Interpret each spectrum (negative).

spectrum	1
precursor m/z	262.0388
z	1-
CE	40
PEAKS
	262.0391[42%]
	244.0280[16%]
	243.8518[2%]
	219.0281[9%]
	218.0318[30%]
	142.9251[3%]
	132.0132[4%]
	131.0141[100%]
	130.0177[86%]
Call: Likely metal adduct ion. (p = 0.60). tR 12.9 min.

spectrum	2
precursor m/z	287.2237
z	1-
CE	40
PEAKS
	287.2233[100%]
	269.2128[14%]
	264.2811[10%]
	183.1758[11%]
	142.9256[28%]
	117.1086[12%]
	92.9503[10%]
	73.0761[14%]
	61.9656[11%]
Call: Best ion formula, uncertain: C16H31O4-. tR 13.0 min.

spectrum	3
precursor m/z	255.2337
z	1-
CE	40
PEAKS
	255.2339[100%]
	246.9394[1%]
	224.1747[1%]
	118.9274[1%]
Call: The ion is C16H31O2-. Possibly formed in the source. tR 13.0 min.

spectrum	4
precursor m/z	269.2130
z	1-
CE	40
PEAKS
	269.2134[100%] <C16H29O3- precursor>
	251.2025[3%] <C16H27O2->
	189.0499[1%]
Call: The ion is C16H29O3-. A better scan would help confirm this. (p = 0.95). tR 13.0 min.

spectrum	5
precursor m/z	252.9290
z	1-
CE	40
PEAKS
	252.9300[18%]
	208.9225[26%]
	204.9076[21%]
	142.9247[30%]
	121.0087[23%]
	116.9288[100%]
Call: Likely inorganic or metal-containing ion. (p = 0.65) The spectrum may be mixed. tR 13.0 min.

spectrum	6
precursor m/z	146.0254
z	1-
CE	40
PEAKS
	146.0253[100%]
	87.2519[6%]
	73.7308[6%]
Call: Best ion formula, uncertain: C8H4NO2-. A better scan would help confirm this. tR 13.0 min.

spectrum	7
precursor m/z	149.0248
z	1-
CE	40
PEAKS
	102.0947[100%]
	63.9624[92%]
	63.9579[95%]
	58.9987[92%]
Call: The ion is C8H5O3-. Some main peaks are unassigned, so the spectrum may be mixed. tR 13.0 min.

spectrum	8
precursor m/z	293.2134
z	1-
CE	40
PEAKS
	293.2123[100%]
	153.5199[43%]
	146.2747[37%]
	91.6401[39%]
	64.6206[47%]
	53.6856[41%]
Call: Best ion formula, uncertain: C18H29O3-. A better scan would help confirm this. Some main peaks are unassigned, so the spectrum may be mixed. tR 13.0 min.

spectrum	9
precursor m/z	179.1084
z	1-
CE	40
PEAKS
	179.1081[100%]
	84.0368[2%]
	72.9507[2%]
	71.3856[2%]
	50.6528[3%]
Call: Best ion formula, uncertain: C11H15O2-. A better scan would help confirm this. tR 13.0 min.

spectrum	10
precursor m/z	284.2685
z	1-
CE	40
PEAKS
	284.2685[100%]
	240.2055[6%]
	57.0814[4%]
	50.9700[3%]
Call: The ion is C18H35O2-. The selected precursor is its M+1 isotope peak. tR 13.0 min.

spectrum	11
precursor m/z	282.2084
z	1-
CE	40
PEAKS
	282.2084[100%] <C16H28NO3- precursor>
	265.1837[2%]
	264.1978[29%] <C16H26NO2->
	258.0917[2%]
	239.2022[5%] <C15H27O2->
	238.2179[6%] <C15H28NO->
	98.0250[8%] <C4H4NO2->
	98.0011[4%] <C4H2O3-•>
	97.0172[38%] <C4H3NO2-•>
	96.0094[13%] <C4H2NO2->
	89.0909[2%]
	76.0738[2%]
	70.0300[4%] <C3H4NO->
	58.0298[7%] <C2H4NO->
Call: A weak lead: FA 16:2;O2 amide, C16H29NO3, [M-H]-. (p = 0.61). tR 13.0 min.

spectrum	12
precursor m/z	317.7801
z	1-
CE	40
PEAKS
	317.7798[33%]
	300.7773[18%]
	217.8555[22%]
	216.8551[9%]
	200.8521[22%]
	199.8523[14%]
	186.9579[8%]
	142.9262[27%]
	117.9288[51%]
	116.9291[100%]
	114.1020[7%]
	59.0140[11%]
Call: Likely inorganic or metal-containing ion. (p = 0.80). tR 13.0 min.

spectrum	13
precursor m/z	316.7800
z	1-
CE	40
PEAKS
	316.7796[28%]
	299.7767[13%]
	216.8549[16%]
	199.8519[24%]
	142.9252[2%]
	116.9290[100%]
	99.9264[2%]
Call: Likely inorganic or metal-containing ion. (p = 0.80). tR 13.0 min.

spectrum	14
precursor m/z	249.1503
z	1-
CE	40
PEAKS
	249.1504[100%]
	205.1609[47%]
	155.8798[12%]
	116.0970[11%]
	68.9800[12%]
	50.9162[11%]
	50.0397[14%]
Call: Best ion formula, uncertain: C15H21O3-. tR 13.1 min.

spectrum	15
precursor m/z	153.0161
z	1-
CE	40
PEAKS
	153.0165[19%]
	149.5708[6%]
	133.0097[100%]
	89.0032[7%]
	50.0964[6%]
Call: Likely formula C8H4F2O ([M-H]-, ion C8H3F2O-). A better scan would help confirm this. (p = 0.70). tR 13.1 min.

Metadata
Organism: Mus musculus
MS platform: Thermo Q Exactive HF hybrid Orbitrap
Genotype: Shank3b knockout
Material: anterior cingulate cortex
Sample: sample source: Anterior Cingulate Cortex; chromatography: Reversed phase; Thermo Hypersil GOLD aQ (100 x 2.1mm,1.9um)
Data set: Metabolic analysis of Anterior Cingulate Cortex in two Autism Spectrum Disorder mouse models
